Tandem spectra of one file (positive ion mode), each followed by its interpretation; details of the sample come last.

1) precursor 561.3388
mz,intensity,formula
83.086,16,C6H11+
95.086,12,C7H11+
97.102,17,C7H13+
107.086,14,C8H11+
125.098,35,
175.097,14,C8H15O4+
189.112,17,C9H17O4+
213.112,11,C11H17O4+
227.128,20,C12H19O4+
345.204,12,C19H30NaO4+
445.256,19,C24H38NaO6+ (C6H12O2 lost)
447.280,12,
503.298,13,C27H44NaO7+ (C3H6O lost)
561.341,100,precursor
Call: Tentative composition C30H50NaO8+. A better scan would help confirm this. Estimated probability 0.71. Retention time: 4.6 min.

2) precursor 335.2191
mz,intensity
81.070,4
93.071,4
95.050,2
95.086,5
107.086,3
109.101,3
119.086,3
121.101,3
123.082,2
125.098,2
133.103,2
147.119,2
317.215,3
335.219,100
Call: The ion is C18H32NaO4+. A better scan would help confirm this. Retention time: 4.8 min.

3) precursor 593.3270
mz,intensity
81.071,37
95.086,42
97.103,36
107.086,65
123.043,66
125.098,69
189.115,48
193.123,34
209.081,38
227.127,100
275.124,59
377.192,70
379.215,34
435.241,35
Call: Tentative composition C30H50NaO10+. Another ion of the same compound would help confirm this. Retention time: 4.6 min.

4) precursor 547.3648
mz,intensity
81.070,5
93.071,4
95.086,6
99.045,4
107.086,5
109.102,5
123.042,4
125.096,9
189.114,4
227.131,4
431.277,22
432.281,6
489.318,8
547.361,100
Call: By mass alone: 109.102 C8H13+, 107.086 C8H11+, 95.086 C7H11+, 81.070 C6H9+. No confident formula. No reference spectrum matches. Retention time: 4.8 min.

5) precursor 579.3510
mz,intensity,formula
93.070,13,C7H9+
95.086,12,C7H11+
107.086,16,C8H11+
109.101,13,C8H13+
123.042,24,C5H8NaO2+
125.096,22,
175.073,33,C9H12NaO2+
302.185,21,C17H27NaO3+•
363.214,78,C19H32NaO5+
364.218,18,
377.229,11,C20H34NaO5+
405.225,11,C21H34NaO6+ (C9H18O3 lost)
421.257,23,
579.351,100,precursor
Call: Tentative composition C30H52NaO9+. Another ion of the same compound would help confirm this. Estimated probability 0.70. Retention time: 4.9 min.

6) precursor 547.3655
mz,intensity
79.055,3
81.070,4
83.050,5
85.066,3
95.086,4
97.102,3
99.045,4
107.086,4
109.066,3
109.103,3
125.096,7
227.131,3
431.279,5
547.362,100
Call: By mass alone: 107.086 C8H11+, 99.045 C5H7O2+, 95.086 C7H11+, 83.050 C5H7O+, 81.070 C6H9+. No confident formula. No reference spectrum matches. Retention time: 4.6 min.

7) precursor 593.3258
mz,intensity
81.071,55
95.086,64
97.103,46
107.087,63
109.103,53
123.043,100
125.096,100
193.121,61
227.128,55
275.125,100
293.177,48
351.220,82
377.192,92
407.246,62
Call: By mass alone: 95.086 C7H11+. No confident formula. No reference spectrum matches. Retention time: 4.7 min.

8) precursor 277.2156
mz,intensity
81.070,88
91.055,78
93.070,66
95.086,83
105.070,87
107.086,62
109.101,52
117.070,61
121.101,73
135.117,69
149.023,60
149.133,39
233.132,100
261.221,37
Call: By mass alone: 149.133 C11H17+, 135.117 C10H15+, 117.070 C9H9+, 109.101 C8H13+, 107.086 C8H11+, 105.070 C8H9+, 95.086 C7H11+, 93.070 C7H9+, 91.055 C7H7+, 81.070 C6H9+. No confident formula. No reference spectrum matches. Retention time: 4.7 min.

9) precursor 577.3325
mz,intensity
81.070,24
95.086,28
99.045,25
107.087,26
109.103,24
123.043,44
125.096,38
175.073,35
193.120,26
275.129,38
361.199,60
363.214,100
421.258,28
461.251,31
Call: By mass alone: 95.086 C7H11+, 81.070 C6H9+. No confident formula. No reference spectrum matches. Retention time: 4.9 min.

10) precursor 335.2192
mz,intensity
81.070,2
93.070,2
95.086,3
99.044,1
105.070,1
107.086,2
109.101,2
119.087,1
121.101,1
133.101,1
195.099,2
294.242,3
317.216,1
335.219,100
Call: The ion is C18H32NaO4+. Retention time: 4.9 min.

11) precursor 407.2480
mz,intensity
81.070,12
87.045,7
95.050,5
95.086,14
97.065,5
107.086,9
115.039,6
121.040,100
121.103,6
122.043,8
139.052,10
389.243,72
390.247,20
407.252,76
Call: By mass alone: 115.039 C5H7O3+, 107.086 C8H11+, 97.065 C6H9O+, 95.086 C7H11+, 87.045 C4H7O2+, 81.070 C6H9+. No confident formula. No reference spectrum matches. Retention time: 4.8 min.

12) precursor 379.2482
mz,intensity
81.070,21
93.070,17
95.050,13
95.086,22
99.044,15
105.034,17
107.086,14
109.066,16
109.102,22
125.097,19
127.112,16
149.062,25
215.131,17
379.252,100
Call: By mass alone: 127.112 C8H15O+, 109.102 C8H13+, 107.086 C8H11+, 99.044 C5H7O2+, 95.086 C7H11+, 95.050 C6H7O+, 93.070 C7H9+, 81.070 C6H9+. No confident formula. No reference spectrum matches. Retention time: 4.7 min.

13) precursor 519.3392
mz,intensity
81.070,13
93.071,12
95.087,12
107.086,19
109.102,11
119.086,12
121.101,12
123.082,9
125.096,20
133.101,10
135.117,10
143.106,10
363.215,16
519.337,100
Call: By mass alone: 135.117 C10H15+, 133.101 C10H13+, 119.086 C9H11+, 109.102 C8H13+, 107.086 C8H11+, 81.070 C6H9+. No confident formula. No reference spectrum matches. Retention time: 4.7 min.

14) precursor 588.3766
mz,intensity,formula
81.070,41,C6H9+
83.050,32,C5H7O+
93.070,38,C7H9+
95.050,37,
95.087,37,
97.102,38,C7H13+
99.044,32,C5H7O2+
107.086,54,C8H11+
109.101,36,C8H13+
123.081,55,
125.096,100,
143.106,49,C8H15O2+
189.112,47,C9H17O4+
227.128,78,C12H19O4+
Call: Tentative composition C30H54NO10+. Estimated probability 0.81. Retention time: 4.7 min.

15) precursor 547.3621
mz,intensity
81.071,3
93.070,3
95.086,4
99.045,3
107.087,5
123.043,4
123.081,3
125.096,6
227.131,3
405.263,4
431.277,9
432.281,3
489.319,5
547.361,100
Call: Tentative composition C30H52NaO7+. The call may need more than this one scan. Retention time: 4.9 min.

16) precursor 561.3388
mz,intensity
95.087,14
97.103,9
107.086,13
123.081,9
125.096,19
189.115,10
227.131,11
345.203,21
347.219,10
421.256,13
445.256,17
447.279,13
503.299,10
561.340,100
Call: Likely formula C30H50O8 ([M+Na]+, ion C30H50NaO8+). Retention time: 4.8 min.

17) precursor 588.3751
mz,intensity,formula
83.050,40,C5H7O+
93.070,39,C7H9+
95.086,46,C7H11+
97.102,37,C7H13+
99.044,72,C5H7O2+
107.086,52,C8H11+
109.065,39,C7H9O+
109.101,41,C8H13+
123.081,61,
125.096,100,
143.107,42,C8H15O2+
189.112,56,C9H17O4+
207.138,45,C13H19O2+
227.127,79,C12H19O4+
Call: Tentative composition C30H54NO10+. The call may need more than this one scan. Estimated probability 0.63. Retention time: 4.9 min.

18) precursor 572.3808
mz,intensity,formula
81.070,36,C6H9+
83.050,55,C5H7O+
93.070,47,C7H9+
95.086,45,C7H11+
97.103,39,
99.044,58,C5H7O2+
107.086,69,C8H11+
109.065,34,C7H9O+
109.101,44,C8H13+
123.080,38,
125.096,100,
143.107,52,C8H15O2+
189.115,33,C12H15NO+•
227.127,55,C12H19O4+
Call: Tentative composition C30H54NO9+. The call may need more than this one scan. Estimated probability 0.65. Retention time: 4.9 min.

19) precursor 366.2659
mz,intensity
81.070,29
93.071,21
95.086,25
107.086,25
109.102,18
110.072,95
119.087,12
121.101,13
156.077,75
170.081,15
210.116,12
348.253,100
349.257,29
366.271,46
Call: By mass alone: 156.077 C6H10N3O2+, 110.072 C5H8N3+, 109.102 C8H13+, 107.086 C8H11+, 95.086 C7H11+, 81.070 C6H9+. No confident formula. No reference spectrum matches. Retention time: 4.7 min.

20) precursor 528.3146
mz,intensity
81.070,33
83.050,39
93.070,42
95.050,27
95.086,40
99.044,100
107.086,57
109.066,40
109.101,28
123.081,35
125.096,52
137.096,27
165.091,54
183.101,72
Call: By mass alone: 137.096 C9H13O+, 109.101 C8H13+, 107.086 C8H11+, 99.044 C5H7O2+, 95.086 C7H11+, 95.050 C6H7O+, 93.070 C7H9+, 83.050 C5H7O+, 81.070 C6H9+. Candidate ion formulas, none certain: C31H46NO4S+ (score 0.30, explains 91%); C25H47NNaO9+ (score 0.16, explains 91%); C27H46NO9+ (score 0.14, explains 91%). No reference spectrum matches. Retention time: 4.9 min.

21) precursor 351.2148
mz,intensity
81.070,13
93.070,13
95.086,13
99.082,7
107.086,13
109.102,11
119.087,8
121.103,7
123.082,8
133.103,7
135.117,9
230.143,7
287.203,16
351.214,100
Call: By mass alone: 135.117 C10H15+, 109.102 C8H13+, 107.086 C8H11+, 95.086 C7H11+, 93.070 C7H9+, 81.070 C6H9+. No confident formula. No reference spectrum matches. Retention time: 4.7 min.

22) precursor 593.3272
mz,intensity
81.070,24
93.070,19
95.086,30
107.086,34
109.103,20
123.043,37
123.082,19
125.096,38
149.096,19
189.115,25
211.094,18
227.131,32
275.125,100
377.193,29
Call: By mass alone: 149.096 C10H13O+, 107.086 C8H11+, 95.086 C7H11+, 93.070 C7H9+, 81.070 C6H9+. No confident formula. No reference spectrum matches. Retention time: 5.0 min.

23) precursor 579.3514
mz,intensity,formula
95.086,9,C7H11+
107.086,14,C8H11+
123.042,18,
123.080,9,
125.096,17,
337.201,8,C19H29O5+
363.214,39,
364.215,9,
421.258,12,C24H37O6+ (C8H14O3 lost)
437.251,13,
463.265,17,
464.272,8,
521.310,10,C29H45O8+ (C3H6O lost)
579.352,100,precursor
Call: Tentative composition C32H51O9+. A better scan would help confirm this. Estimated probability 0.82. Retention time: 4.6 min.

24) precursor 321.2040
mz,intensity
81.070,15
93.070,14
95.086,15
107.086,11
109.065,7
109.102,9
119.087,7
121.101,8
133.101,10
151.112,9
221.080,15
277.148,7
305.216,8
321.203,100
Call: Tentative composition C17H30NaO4+. Another ion of the same compound would help confirm this. Retention time: 4.6 min.

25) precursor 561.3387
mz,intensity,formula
95.086,17,C7H11+
99.044,19,C5H7O2+
107.087,15,
125.096,28,
189.112,15,C9H17O4+
345.203,76,C19H30NaO4+
346.206,19,
347.219,17,C19H32NaO4+
359.219,16,C20H32NaO4+
421.258,16,
445.255,25,C24H38NaO6+ (C6H12O2 lost)
447.279,20,
527.321,14,
561.340,100,precursor
Call: Likely formula C30H50O8 ([M+Na]+, ion C30H50NaO8+). Estimated probability 0.75. Retention time: 4.9 min.

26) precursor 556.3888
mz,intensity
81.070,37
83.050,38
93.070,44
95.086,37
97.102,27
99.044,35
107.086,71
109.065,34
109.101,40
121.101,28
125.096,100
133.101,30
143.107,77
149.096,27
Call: By mass alone: 149.096 C10H13O+, 143.107 C8H15O2+, 133.101 C10H13+, 109.101 C8H13+, 109.065 C7H9O+, 107.086 C8H11+, 99.044 C5H7O2+, 97.102 C7H13+, 95.086 C7H11+, 93.070 C7H9+, 83.050 C5H7O+, 81.070 C6H9+. Candidate ion formulas, none certain: C27H60NO6P2+ (score 0.15, explains 100%). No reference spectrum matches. Retention time: 5.0 min.

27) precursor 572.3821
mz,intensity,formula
81.070,37,C6H9+
83.050,33,
93.070,36,C7H9+
95.050,31,C6H7O+
95.086,35,C7H11+
97.101,39,C7H13+
99.044,41,C5H7O2+
107.086,62,C8H11+
109.065,36,C7H9O+
109.101,34,C8H13+
123.081,36,
125.096,100,
143.107,74,C8H15O2+
189.115,34,C12H15NO+•
Call: Tentative composition C30H54NO9+. The call may need more than this one scan. Estimated probability 0.65. Retention time: 4.6 min.

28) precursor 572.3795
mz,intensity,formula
81.070,39,C6H9+
83.050,49,C5H7O+
93.071,40,
97.102,40,C7H13+
99.044,41,C5H7O2+
107.086,67,C8H11+
109.101,45,C8H13+
123.082,32,
125.096,100,
133.103,32,
143.107,49,C8H15O2+
189.112,43,C9H17O4+
227.131,58,C15H17NO+•
245.142,39,C15H19NO2+•
Call: Tentative composition C30H54NO9+. The call may need more than this one scan. Estimated probability 0.54. Retention time: 4.8 min.

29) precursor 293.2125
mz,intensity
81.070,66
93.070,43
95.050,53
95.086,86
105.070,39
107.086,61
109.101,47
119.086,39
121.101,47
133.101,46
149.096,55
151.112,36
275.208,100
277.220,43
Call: By mass alone: 151.112 C10H15O+, 149.096 C10H13O+, 133.101 C10H13+, 119.086 C9H11+, 109.101 C8H13+, 107.086 C8H11+, 105.070 C8H9+, 95.086 C7H11+, 95.050 C6H7O+, 93.070 C7H9+, 81.070 C6H9+. No confident formula. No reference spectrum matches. Retention time: 4.6 min.

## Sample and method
Listed for the study as a whole: Homo sapiens, environmental samples
MS platform: Orbitrap (Q-Exactive)
Study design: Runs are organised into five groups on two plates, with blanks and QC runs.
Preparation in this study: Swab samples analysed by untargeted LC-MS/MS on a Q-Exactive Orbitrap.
Sample metadata: material: swab
